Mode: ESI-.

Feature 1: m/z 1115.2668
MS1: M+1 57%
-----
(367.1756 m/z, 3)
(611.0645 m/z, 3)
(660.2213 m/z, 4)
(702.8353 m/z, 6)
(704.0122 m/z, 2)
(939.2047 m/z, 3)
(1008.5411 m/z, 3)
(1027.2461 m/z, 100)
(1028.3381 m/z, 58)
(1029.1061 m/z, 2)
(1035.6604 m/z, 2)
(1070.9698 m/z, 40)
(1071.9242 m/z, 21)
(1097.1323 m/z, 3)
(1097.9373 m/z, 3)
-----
Best ion formula, uncertain: C54H51O26-. Another ion of the same compound would help confirm this. Much of the strong signal is not assigned to this ion. Observed at 59.0 min. CE 35.

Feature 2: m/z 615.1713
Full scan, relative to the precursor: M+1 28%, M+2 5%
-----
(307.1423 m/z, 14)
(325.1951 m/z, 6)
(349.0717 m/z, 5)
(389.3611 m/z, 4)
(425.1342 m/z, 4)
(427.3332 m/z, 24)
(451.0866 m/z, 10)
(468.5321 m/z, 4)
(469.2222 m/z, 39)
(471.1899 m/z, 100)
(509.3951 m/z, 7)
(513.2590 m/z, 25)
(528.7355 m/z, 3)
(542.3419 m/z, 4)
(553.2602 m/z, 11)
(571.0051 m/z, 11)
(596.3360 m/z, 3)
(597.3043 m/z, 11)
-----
Ion formula C30H31O14-; adduct and structure open. A better scan would help confirm this. Much of the strong signal is not assigned to this ion. Observed at 59.0 min. CE 35.

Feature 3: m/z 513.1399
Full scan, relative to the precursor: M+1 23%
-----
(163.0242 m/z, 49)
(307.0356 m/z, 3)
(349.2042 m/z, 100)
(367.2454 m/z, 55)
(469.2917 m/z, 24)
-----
Ion formula C26H25O11-; adduct and structure open. A better scan would help confirm this. Much of the strong signal is not assigned to this ion. Observed at 59.0 min. CE 35.

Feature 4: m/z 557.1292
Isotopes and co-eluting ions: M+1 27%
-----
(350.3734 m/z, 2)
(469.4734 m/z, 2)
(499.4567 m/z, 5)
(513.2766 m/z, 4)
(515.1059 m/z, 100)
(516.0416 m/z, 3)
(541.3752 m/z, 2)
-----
Best ion formula, uncertain: C27H25O13-. A better scan would help confirm this. Much of the strong signal is not assigned to this ion. Observed at 59.0 min. CE 35.

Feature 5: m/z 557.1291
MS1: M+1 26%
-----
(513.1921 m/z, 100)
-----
Best ion formula, uncertain: C27H25O13-. A better scan would help confirm this. Much of the strong signal is not assigned to this ion. Observed at 59.0 min. CE 35.

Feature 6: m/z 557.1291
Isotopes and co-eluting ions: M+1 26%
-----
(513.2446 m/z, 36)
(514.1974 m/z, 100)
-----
Best ion formula, uncertain: C27H25O13-. A better scan would help confirm this. Much of the strong signal is not assigned to this ion. Observed at 59.0 min. CE 35.

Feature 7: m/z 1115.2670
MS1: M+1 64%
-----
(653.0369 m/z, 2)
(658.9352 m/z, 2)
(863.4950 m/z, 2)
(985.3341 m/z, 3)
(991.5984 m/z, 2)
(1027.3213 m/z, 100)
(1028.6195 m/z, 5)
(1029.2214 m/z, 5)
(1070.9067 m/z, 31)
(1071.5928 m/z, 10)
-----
Best ion formula, uncertain: C54H51O26-. Another ion of the same compound would help confirm this. Much of the strong signal is not assigned to this ion. Observed at 59.0 min. CE 35.

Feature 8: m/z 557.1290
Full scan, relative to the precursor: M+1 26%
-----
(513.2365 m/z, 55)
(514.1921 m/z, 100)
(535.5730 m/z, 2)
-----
Best ion formula, uncertain: C27H25O13-. A better scan would help confirm this. Much of the strong signal is not assigned to this ion. Observed at 59.1 min. CE 35.

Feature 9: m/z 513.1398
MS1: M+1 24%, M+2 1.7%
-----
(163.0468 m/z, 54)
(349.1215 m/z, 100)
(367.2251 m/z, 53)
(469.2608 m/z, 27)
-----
Ion formula C26H25O11-; adduct and structure open. A better scan would help confirm this. Observed at 59.1 min. CE 35.

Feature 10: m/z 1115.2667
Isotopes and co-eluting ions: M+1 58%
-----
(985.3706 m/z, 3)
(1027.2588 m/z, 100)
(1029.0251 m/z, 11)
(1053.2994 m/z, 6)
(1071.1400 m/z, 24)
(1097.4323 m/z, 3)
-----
Best ion formula, uncertain: C54H51O26-. Another ion of the same compound would help confirm this. Observed at 59.1 min. CE 35.

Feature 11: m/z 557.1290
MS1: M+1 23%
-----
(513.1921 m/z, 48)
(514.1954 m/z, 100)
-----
Best ion formula, uncertain: C27H25O13-. A better scan would help confirm this. Much of the strong signal is not assigned to this ion. Observed at 59.1 min. CE 35.

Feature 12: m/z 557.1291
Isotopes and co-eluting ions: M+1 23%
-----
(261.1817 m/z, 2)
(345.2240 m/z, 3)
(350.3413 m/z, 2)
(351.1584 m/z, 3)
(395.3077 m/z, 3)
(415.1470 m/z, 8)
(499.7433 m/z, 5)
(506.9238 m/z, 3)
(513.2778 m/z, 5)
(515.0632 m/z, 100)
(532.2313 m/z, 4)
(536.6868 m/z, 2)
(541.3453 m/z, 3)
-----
Best ion formula, uncertain: C27H25O13-. A better scan would help confirm this. Much of the strong signal is not assigned to this ion. Observed at 59.1 min. CE 35.

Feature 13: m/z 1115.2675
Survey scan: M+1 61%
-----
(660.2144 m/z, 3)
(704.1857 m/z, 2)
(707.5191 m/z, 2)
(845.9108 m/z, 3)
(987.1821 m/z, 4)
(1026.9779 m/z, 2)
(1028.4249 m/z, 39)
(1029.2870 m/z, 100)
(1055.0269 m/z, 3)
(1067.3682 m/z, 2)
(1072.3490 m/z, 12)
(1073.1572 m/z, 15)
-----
Best ion formula, uncertain: C54H51O26-. Another ion of the same compound would help confirm this. Much of the strong signal is not assigned to this ion. Observed at 59.1 min. CE 35.

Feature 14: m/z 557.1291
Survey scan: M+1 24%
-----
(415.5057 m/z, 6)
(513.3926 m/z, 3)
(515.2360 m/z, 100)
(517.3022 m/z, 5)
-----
Best ion formula, uncertain: C27H25O13-. A better scan would help confirm this. Much of the strong signal is not assigned to this ion. Observed at 59.2 min. CE 35.

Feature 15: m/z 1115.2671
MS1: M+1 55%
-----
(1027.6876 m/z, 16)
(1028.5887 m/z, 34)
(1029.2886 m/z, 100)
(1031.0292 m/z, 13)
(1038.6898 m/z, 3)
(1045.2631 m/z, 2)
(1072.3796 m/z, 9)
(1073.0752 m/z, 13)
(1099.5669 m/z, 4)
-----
Best ion formula, uncertain: C54H51O26-. Another ion of the same compound would help confirm this. Much of the strong signal is not assigned to this ion. Observed at 59.2 min. CE 35.

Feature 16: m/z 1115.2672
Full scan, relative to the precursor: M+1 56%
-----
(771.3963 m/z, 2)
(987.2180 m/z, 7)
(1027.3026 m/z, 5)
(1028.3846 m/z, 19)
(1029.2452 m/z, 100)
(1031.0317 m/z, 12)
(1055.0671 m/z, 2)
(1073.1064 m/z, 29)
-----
Best ion formula, uncertain: C54H51O26-. Another ion of the same compound would help confirm this. Observed at 59.2 min. CE 35.

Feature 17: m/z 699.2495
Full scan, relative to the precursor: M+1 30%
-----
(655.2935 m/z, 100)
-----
Best ion formula, uncertain: C32H43O17-. Much of the strong signal is not assigned to this ion. Observed at 59.2 min. CE 35.

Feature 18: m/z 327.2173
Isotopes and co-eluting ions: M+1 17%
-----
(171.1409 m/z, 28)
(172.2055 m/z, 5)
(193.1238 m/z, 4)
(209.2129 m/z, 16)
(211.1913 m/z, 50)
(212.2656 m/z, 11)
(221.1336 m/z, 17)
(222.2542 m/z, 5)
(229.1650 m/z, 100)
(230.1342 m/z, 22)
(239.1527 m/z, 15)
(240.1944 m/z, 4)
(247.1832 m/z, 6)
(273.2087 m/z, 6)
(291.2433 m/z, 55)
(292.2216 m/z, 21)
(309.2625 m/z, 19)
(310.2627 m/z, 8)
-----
Best ion formula, uncertain: C18H31O5-. Much of the strong signal is not assigned to this ion. Observed at 59.3 min. CE 35.

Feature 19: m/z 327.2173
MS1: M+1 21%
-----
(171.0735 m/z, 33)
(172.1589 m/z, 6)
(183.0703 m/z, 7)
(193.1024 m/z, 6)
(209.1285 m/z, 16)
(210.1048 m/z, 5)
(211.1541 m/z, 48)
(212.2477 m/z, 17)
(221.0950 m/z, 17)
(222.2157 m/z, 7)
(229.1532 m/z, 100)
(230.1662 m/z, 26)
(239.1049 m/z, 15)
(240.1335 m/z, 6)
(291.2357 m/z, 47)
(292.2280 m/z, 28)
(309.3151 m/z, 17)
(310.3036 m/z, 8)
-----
Best ion formula, uncertain: C18H31O5-. A better scan would help confirm this. Much of the strong signal is not assigned to this ion. Observed at 59.3 min. CE 35.

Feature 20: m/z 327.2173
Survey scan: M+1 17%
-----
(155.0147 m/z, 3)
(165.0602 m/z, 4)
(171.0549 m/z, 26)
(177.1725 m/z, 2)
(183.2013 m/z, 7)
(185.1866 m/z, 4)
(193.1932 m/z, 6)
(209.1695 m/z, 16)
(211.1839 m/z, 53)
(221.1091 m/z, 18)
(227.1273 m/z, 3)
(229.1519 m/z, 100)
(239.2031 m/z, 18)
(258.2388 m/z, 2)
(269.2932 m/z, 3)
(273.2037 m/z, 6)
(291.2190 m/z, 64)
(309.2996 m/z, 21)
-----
Best ion formula, uncertain: C18H31O5-. Much of the strong signal is not assigned to this ion. Observed at 59.4 min. CE 35.

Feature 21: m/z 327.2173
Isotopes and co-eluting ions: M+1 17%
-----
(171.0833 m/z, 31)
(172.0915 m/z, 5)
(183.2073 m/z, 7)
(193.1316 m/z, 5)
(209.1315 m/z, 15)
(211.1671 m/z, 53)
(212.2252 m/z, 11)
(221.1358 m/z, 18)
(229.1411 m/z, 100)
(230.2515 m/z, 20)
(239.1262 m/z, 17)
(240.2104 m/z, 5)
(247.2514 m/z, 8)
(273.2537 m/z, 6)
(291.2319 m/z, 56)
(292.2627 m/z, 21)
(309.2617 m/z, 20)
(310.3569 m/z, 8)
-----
Best ion formula, uncertain: C18H31O5-. Much of the strong signal is not assigned to this ion. Observed at 59.4 min. CE 35.

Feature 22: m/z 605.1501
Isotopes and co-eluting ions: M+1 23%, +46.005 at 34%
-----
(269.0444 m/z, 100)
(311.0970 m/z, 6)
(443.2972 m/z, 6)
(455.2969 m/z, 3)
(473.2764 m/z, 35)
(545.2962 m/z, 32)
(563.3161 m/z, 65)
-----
Ion formula C28H29O15-; adduct and structure open. A better scan would help confirm this. Much of the strong signal is not assigned to this ion. Observed at 59.4 min. CE 35.

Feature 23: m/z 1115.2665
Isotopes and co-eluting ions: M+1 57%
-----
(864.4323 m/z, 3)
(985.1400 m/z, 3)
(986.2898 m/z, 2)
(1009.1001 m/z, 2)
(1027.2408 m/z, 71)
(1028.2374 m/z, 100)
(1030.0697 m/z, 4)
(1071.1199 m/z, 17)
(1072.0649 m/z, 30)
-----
Best ion formula, uncertain: C54H51O26-. Another ion of the same compound would help confirm this. Observed at 59.5 min. CE 35.

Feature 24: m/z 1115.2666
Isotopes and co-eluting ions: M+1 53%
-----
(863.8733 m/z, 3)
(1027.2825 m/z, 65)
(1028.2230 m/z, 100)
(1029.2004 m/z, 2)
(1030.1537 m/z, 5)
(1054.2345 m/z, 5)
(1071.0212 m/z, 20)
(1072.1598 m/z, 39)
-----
Best ion formula, uncertain: C54H51O26-. Another ion of the same compound would help confirm this. Observed at 59.6 min. CE 35.

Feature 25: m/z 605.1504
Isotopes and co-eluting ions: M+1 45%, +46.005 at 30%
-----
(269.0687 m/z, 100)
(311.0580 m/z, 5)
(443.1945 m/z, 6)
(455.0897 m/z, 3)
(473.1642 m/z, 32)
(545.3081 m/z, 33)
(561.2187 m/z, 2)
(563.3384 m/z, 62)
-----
Best ion formula, uncertain: C28H29O15-. A better scan would help confirm this. Much of the strong signal is not assigned to this ion. Observed at 59.6 min. CE 35.

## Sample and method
Listed for the study as a whole: Petroselinum crispum, blank sample
MS platform: LTQ-FT (Thermo Fisher Scientific)
This injection: cultivar: Paramount; tissue: shoot; treatment: cultivation shelf grown, 34S labeled; organism: Petroselinum crispum
Dataset: LC-MS analysis of parsley
